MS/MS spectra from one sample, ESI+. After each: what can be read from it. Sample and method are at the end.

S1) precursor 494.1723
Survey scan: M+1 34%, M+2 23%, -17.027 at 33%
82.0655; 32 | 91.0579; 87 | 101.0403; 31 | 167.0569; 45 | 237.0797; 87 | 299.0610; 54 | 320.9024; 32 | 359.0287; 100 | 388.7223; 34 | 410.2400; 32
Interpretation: Reads as siloxane background ion. (p = 0.95). Retention time: 123 s.

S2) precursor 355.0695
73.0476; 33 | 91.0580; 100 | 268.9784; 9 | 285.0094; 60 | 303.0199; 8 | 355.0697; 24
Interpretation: Reads as siloxane background ion. (p = 0.95). Retention time: 124 s.

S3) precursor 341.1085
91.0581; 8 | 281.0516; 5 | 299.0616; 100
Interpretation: Reads as siloxane background ion. (p = 0.95). Retention time: 124 s.

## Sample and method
Organism: Homo sapiens
Instrument: Thermo Scientific Q Exactive Orbitrap
Study design: Phase I dose-escalation trial of intracerebroventricular transplantation of allogeneic neural stem cells in patients with secondary progressive multiple sclerosis. CSF was profiled by metabolomics and lipidomics at run-in and at follow-up times after transplantation to see time and dose responses.
Method: lipidomics positive mode
Time: run-in start (before transplantation)
Clinical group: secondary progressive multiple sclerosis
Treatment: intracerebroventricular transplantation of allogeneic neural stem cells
Material: cerebrospinal fluid
Title: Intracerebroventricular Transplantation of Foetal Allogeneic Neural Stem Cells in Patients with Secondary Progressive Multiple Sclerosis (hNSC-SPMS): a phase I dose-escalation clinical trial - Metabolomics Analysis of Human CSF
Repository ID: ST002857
